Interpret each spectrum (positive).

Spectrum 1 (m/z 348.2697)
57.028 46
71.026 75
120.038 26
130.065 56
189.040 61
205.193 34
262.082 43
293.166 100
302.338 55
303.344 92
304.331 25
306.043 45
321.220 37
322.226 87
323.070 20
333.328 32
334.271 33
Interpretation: Best ion formula, uncertain: C18H38NO5+. Another ion of the same compound would help confirm this. RT = 120 s

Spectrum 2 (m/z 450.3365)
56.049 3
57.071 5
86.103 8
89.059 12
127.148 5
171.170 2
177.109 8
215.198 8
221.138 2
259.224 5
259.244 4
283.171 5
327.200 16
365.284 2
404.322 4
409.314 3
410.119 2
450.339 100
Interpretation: Low-mass fragments fit 127.148 C9H19+, 89.059 C4H9O2+, 57.071 C4H9+, 56.049 C3H6N+. RT = 134 s

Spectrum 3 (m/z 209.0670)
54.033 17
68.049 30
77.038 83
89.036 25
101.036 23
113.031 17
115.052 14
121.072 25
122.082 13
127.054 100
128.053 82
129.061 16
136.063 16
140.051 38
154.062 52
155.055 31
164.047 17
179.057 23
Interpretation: Losses from the precursor: CH2O to 179.057, CH3NO to 164.047, C2H8NO4P to 68.049. Low-mass fragments fit 54.033 C3H4N+. RT = 106 s

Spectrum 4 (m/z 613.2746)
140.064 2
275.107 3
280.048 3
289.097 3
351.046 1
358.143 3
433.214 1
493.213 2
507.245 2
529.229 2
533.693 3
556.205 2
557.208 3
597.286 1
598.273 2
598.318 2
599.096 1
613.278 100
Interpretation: Losses from the precursor: C6H12O6 to 433.214. Candidate ion formulas, none certain: C35H42NaO8+ 0.11. RT = 97 s

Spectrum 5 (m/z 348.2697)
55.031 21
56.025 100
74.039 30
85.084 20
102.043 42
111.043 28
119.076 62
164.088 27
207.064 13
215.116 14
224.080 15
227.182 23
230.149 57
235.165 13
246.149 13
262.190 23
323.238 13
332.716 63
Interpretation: Best ion formula, uncertain: C18H38NO5+. Another ion of the same compound would help confirm this. Some main peaks are unassigned, so the spectrum may be mixed. RT = 120 s

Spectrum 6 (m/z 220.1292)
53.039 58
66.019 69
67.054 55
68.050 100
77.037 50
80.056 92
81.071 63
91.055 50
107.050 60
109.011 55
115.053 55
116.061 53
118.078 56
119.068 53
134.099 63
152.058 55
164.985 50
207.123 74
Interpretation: Best ion formula, uncertain: C8H18N3O4+. Another ion of the same compound would help confirm this. RT = 104 s

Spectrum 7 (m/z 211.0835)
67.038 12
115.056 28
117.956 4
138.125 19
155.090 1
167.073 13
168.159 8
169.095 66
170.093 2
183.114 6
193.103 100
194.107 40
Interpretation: Best ion formula, uncertain: C13H11N2O+. This scan alone may not settle the call. Some main peaks are unassigned, so the spectrum may be mixed. RT = 118 s

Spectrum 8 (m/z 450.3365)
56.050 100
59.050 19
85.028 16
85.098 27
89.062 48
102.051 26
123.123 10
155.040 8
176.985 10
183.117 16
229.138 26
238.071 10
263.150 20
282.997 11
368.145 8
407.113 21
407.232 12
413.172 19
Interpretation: Low-mass fragments fit 85.028 C4H5O2+, 59.050 C3H7O+, 56.050 C3H6N+. RT = 134 s

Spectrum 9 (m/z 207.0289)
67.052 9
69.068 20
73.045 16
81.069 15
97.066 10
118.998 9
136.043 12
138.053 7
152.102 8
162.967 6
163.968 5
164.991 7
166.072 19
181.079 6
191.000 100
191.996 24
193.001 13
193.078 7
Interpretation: Low-mass fragments fit 69.068 C5H9+. RT = 115 s

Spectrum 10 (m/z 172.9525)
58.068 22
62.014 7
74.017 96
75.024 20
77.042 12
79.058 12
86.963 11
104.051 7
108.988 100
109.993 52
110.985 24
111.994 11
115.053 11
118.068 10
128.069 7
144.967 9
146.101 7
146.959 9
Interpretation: Reads as inorganic or metal-containing ion. This scan alone may not settle the call. Estimated probability 0.78. RT = 112 s

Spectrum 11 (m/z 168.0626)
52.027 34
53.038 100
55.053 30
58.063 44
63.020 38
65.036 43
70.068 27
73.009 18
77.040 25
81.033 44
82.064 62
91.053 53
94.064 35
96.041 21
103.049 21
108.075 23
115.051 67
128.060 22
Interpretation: Likely formula C6H11NO3 ([M+Na]+, ion C6H11NNaO3+). This scan alone may not settle the call. Estimated probability 0.71. RT = 95 s

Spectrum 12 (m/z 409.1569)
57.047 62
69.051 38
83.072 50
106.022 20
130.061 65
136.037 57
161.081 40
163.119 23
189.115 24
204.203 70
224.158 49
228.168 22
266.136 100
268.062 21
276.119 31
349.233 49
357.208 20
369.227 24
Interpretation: Best ion formula, uncertain: C22H26NaO6+. This scan alone may not settle the call. Some main peaks are unassigned, so the spectrum may be mixed. RT = 119 s

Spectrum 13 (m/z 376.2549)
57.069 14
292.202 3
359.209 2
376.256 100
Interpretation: [M+H]+ of C21H33N3O3; best candidate, uncertain: CC(C)(C)C(=O)Nc1cc(NC(=O)C(C)(C)C)cc(NC(=O)C(C)(C)C)c1. This scan alone may not settle the call. Estimated probability 0.59. RT = 127 s.
Ranked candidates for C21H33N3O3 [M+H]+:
  CC(C)(C)C(=O)Nc1cc(NC(=O)C(C)(C)C)cc(NC(=O)C(C)(C)C)c1 0.59
  other 0.41

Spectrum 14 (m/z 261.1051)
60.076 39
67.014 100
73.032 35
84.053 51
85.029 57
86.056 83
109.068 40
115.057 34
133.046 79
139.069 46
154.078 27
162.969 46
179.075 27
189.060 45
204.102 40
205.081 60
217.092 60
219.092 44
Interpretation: Not annotated. RT = 109 s

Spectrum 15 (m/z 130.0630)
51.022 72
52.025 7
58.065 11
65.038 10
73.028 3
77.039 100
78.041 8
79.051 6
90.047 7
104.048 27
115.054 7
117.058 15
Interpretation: Low-mass fragments fit 77.039 C6H5+. RT = 86 s

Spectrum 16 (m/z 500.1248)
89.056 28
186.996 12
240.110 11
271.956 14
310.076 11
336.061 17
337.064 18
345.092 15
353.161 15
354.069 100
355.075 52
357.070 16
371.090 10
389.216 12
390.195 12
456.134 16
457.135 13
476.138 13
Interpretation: Losses from the precursor: CO2 to 456.134, C6H10O4 to 354.069. RT = 93 s

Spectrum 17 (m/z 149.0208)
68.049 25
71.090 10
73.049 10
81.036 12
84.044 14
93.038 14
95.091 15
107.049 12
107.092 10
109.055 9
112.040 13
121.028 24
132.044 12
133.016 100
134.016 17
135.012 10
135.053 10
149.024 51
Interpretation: Unknown. RT = 112 s

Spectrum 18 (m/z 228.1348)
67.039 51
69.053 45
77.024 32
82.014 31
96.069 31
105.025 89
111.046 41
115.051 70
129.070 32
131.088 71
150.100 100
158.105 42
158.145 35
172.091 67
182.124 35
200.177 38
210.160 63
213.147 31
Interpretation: Best ion formula, uncertain: C13H19NNaO+. Another ion of the same compound would help confirm this. RT = 117 s

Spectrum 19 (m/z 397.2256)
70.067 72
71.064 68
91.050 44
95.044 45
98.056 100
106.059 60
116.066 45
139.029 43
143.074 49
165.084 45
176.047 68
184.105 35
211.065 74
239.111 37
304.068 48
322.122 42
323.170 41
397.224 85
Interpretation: Low-mass fragments fit 70.067 C4H8N+. RT = 99 s

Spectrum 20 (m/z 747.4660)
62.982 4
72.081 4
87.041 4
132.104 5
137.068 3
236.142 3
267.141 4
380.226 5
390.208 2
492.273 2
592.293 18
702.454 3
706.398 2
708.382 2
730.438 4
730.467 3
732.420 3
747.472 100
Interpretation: Losses from the precursor: NH3 to 730.438. Low-mass fragments fit 72.081 C4H10N+. RT = 105 s

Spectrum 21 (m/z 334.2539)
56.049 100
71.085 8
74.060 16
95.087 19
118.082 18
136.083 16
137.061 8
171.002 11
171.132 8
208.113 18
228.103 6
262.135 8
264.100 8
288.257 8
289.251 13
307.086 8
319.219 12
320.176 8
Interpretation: Low-mass fragments fit 95.087 C7H11+, 74.060 C3H8NO+, 71.085 C5H11+, 56.049 C3H6N+. Candidate ion formulas, none certain: C21H36NS+ 0.15; C24H32N+ 0.12. RT = 110 s

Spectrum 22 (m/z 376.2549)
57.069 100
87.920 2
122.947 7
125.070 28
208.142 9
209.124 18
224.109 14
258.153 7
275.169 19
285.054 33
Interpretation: [M+H]+ of C21H33N3O3; best candidate, uncertain: CC(C)(C)C(=O)Nc1cc(NC(=O)C(C)(C)C)cc(NC(=O)C(C)(C)C)c1. This scan alone may not settle the call. Estimated probability 0.60. RT = 127 s.
Ranked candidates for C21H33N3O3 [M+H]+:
  CC(C)(C)C(=O)Nc1cc(NC(=O)C(C)(C)C)cc(NC(=O)C(C)(C)C)c1 0.60
  other 0.40

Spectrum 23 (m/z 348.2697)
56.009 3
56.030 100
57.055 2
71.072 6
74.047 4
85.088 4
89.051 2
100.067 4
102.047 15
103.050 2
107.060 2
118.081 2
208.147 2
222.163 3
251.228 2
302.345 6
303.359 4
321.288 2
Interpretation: Best ion formula, uncertain: C18H38NO5+. Another ion of the same compound would help confirm this. Some main peaks are unassigned, so the spectrum may be mixed. RT = 118 s

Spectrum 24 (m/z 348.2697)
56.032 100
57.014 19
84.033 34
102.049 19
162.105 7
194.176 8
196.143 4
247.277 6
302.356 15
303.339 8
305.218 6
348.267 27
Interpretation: Best ion formula, uncertain: C18H38NO5+. Another ion of the same compound would help confirm this. RT = 118 s

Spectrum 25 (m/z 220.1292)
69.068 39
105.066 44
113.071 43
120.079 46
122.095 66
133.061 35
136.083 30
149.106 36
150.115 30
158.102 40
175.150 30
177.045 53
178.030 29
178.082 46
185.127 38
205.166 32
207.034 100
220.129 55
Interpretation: Losses from the precursor: C3H6 to 178.082. Best ion formula, uncertain: C8H18N3O4+. Another ion of the same compound would help confirm this. RT = 104 s

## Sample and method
Source: Antarctic bacteria
Mass spectrometer: Agilent QTOF
Study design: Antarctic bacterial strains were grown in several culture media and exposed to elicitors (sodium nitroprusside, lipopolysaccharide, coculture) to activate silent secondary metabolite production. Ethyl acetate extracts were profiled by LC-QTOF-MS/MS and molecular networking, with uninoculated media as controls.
Medium: R2YE
Treatment: untreated control
Dataset: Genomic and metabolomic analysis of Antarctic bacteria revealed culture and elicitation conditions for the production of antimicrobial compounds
